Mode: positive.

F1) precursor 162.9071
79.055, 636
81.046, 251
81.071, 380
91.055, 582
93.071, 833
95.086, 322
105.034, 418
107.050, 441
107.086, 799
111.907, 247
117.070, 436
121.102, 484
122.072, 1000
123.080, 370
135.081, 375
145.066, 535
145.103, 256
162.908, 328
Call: Unknown. Eluted at 5.6 min.

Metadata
Organism or sample type: Mus musculus
Mass spectrometer: Q Exactive Plus
Study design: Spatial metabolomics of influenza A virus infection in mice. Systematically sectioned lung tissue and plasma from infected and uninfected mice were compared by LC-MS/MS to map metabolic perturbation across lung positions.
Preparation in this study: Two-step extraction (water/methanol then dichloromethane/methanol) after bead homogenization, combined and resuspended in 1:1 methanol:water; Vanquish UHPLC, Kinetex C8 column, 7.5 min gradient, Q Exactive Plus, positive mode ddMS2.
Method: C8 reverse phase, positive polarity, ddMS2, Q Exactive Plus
Material: lung tissue
Extract: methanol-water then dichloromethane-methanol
Treatment: influenza A virus infection
Health: influenza
Title: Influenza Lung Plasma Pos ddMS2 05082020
